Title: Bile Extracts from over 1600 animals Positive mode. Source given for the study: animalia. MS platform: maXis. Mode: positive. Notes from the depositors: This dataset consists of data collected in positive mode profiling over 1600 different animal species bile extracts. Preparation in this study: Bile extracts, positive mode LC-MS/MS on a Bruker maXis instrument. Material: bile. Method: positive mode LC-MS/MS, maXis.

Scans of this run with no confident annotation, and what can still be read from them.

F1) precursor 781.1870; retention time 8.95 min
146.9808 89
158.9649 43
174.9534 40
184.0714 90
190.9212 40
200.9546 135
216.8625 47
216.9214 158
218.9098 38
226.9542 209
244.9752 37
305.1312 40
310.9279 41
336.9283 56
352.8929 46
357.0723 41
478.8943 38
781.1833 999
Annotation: Likely siloxane background ion. This scan alone may not settle the call. Confidence 0.89.

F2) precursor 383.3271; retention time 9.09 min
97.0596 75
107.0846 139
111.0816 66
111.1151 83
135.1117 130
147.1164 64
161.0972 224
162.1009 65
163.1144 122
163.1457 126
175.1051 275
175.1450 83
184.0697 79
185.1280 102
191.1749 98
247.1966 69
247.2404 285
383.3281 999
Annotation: Tentatively CC(C)CCCC(C)C1CCC2C3=CC=C4CC(=O)CCC4(C)C3CCC21C or a related isomer (C27H42O, [M+H]+).

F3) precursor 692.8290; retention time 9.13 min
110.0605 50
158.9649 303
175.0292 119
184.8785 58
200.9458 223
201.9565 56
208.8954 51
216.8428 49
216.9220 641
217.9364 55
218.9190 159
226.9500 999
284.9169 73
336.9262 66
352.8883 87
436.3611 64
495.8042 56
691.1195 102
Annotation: Likely inorganic or metal-containing ion. Confidence 0.80.

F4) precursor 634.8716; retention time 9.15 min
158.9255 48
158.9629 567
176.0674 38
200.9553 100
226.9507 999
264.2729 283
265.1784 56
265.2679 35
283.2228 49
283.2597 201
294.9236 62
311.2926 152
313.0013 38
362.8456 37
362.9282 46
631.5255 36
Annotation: Likely inorganic or metal-containing ion. Confidence 0.80.

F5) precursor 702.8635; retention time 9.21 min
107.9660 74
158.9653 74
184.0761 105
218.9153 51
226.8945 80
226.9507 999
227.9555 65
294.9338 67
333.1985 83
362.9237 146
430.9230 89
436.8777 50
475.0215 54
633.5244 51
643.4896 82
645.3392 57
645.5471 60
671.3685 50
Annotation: Likely salt cluster ion: C10O10F15Na6+. Confidence 0.64.

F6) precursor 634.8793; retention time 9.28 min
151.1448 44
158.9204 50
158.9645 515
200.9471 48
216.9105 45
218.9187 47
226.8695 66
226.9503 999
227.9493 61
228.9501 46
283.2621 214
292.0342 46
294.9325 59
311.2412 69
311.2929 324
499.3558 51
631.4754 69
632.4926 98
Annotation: Likely inorganic or metal-containing ion. Confidence 0.80.

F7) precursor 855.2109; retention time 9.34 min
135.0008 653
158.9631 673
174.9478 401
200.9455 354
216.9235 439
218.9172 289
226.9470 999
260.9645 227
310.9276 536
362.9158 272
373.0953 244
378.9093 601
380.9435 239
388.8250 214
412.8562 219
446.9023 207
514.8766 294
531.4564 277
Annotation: Best ion formula, uncertain: C42H40NaO18+. This scan alone may not settle the call.

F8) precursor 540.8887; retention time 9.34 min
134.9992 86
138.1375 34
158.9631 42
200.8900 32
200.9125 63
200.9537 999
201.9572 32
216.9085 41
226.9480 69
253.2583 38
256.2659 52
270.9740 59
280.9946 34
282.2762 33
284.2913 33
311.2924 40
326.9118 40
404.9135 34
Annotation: Likely inorganic or metal-containing ion. Confidence 0.80.

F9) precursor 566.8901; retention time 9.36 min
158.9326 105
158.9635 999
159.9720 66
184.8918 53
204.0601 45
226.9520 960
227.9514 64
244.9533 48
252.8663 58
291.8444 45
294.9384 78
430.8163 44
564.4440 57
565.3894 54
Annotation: Likely inorganic or metal-containing ion. Confidence 0.80.

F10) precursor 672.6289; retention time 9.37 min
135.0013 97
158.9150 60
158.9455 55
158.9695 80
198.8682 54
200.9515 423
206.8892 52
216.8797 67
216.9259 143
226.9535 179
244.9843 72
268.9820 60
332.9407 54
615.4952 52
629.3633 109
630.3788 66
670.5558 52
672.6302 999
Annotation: Composition C42H83NNaO3+; not identified further. This ion alone may not settle the call.

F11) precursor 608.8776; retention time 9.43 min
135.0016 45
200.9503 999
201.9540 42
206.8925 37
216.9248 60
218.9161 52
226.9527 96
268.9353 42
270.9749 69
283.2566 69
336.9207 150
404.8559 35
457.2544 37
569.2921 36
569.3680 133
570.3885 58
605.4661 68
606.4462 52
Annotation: Likely inorganic or metal-containing ion. Confidence 0.80.

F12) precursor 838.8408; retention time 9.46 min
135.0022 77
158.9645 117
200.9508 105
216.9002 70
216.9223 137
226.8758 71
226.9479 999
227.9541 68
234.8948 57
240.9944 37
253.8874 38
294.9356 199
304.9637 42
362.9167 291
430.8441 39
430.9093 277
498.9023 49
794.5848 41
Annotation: Likely salt cluster ion: C12H8O20F6Na11+. Confidence 0.89.

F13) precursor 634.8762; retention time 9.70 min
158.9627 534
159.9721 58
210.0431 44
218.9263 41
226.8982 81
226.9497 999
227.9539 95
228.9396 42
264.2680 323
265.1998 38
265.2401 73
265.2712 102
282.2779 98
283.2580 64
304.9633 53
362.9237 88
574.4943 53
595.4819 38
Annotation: Likely inorganic or metal-containing ion. Confidence 0.80.

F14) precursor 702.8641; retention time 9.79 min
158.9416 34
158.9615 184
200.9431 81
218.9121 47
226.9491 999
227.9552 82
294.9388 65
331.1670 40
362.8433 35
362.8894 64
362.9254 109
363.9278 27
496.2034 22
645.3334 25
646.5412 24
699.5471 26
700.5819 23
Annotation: Likely salt cluster ion: C7H14O21P2Na9+. This scan alone may not settle the call. Confidence 0.55.

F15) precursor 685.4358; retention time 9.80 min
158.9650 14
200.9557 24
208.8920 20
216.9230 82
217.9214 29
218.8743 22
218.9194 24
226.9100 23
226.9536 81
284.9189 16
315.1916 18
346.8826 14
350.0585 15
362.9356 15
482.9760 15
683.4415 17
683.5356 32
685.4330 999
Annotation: Composition C42H63NaO4P+; not identified further. This ion alone may not settle the call.

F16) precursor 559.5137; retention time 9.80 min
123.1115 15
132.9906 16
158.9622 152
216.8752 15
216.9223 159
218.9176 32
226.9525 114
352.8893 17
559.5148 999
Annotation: Likely inorganic or metal-containing ion. Confidence 0.80.

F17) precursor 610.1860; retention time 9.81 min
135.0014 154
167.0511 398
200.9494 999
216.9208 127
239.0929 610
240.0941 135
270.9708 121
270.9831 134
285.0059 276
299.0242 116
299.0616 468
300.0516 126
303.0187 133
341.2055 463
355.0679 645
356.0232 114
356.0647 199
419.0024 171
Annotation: Likely siloxane background ion. This scan alone may not settle the call. Confidence 0.89.

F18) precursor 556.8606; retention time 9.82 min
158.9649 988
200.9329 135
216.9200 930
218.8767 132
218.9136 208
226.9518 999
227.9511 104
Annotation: Likely inorganic or metal-containing ion. Confidence 0.80.

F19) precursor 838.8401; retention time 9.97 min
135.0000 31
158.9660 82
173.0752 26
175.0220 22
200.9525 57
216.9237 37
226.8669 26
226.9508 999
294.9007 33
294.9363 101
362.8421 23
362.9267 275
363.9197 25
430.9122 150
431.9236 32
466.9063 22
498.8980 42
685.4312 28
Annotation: Likely salt cluster ion: C12H8O20F6Na11+. Confidence 0.89.

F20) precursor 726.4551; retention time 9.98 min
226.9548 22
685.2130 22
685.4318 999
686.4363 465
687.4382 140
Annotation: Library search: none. Candidate ion formulas, none certain: C35H68NO14+ (score 0.22, explains 82%).

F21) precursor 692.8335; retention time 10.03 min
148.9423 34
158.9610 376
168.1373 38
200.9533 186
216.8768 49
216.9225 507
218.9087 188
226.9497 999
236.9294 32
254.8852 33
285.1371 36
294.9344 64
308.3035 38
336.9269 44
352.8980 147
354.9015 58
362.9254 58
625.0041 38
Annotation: Likely inorganic or metal-containing ion. Confidence 0.80.

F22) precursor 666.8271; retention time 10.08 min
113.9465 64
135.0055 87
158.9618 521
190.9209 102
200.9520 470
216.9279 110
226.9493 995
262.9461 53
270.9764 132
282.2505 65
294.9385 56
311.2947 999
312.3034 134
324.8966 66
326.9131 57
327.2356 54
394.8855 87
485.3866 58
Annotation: Likely inorganic or metal-containing ion. Confidence 0.80.

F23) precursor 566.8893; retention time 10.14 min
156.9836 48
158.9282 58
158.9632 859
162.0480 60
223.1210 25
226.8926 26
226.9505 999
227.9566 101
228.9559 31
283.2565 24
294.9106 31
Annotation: Likely inorganic or metal-containing ion. Confidence 0.80.

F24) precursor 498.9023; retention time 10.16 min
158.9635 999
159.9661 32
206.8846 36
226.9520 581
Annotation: Likely inorganic or metal-containing ion. Confidence 0.80.

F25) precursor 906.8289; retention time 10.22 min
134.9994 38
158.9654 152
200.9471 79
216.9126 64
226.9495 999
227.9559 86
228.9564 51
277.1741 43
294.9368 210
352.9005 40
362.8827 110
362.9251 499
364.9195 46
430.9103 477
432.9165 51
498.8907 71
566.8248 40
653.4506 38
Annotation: Likely salt cluster ion: C13H13O26Na14+. Confidence 0.90.
